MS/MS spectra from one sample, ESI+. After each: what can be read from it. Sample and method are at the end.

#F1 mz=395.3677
strong (>30%): 395.3678 [precursor]
medium (5-30%): 81.0692 [C6H9+] 133.1003 145.1013 [C11H13+] 159.1178 [C12H15+]
weak (<5%): 95.0857 [C7H11+] 111.1164 [C8H15+] 131.0856 [C10H11+] 147.1167 [C11H15+] 157.1007 [C12H13+] 161.1335 [C12H17+] 173.1337 [C13H17+] 199.1469 255.2110 [C19H27+ (loss of C10H20)]
ID: Tentative composition C29H47+. Class: Steroids and steroid derivatives. RT 8.4 min.
Ranked candidates: Ikshusterol, CCC(CCC(C)C1CCC2C3C(O)C=C4CC(O)CCC4(C)C3CCC12C)C(C)C as [M+H-2H2O]+, p=19%; Stigmast-4-ene-3,6-diol, CCC(CCC(C)C1CCC2C3CC(O)C4=CC(O)CCC4(C)C3CCC12C)C(C)C as [M+H-2H2O]+, p=4%; CCC(CCC(C)C1CCC2C3C=CC4=CC=CCC4(C)C3CCC12C)C(C)C as [M+H]+, p=4%; other, p=73%

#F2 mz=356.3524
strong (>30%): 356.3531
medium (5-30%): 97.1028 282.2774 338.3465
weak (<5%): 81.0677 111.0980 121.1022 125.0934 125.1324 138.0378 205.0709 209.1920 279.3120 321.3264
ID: Tentative composition C22H46NO2+. RT 8.4 min.

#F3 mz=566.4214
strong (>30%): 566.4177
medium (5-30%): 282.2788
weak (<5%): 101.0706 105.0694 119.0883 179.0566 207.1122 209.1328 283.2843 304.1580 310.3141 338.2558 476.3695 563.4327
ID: Fragments with one fitting formula: 105.0694 C8H9+, 101.0706 C4H9N2O+. Formula: undetermined. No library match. RT 8.4 min.

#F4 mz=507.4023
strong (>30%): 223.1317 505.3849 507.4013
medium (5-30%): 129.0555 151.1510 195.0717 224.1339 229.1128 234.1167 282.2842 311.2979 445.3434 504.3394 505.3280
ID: Tentative composition C29H56NaO5+. This scan alone may not settle the call. RT 8.5 min.

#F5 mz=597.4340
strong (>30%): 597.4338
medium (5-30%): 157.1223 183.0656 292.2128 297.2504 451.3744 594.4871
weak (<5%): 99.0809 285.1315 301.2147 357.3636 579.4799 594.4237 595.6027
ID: Fragments with one fitting formula: 157.1223 C9H17O2+, 99.0809 C6H11O+. Formula: undetermined. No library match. RT 8.5 min.

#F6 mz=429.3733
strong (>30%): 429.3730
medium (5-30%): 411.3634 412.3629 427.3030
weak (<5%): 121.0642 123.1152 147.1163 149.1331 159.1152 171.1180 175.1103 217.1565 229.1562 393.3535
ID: Composition C29H49O2+; not identified further. RT 8.5 min.

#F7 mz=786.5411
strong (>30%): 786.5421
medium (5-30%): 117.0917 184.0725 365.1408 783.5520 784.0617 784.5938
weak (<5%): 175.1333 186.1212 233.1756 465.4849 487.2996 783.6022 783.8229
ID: Tentative composition C46H77NO7P+. This scan alone may not settle the call. RT 8.5 min.

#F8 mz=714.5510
strong (>30%): 262.2535 [C18H32N+] 534.4887 [C34H64NO3+ (loss of C6H12O6)] 696.5368
medium (5-30%): 199.1513 250.2526 [C17H32N+] 263.2539 280.2657 516.4694 [C38H60+•] 535.4898 [C38H63O+ (loss of C2H13NO8)] 672.0216 673.0219 697.5581 698.5471 712.5455
ID: Tentatively the lipid HexCer 34:2;O3 (C40H75NO9, [M+H]+). This scan alone may not settle the call. RT 8.5 min.

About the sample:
Organism: Homo sapiens
MS platform: maXis
Study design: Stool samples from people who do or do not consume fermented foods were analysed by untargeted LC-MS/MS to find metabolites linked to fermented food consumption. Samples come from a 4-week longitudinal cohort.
Material: feces
Data set: Danone fermentation study
Tags: fecal, fermentation, fermented foods
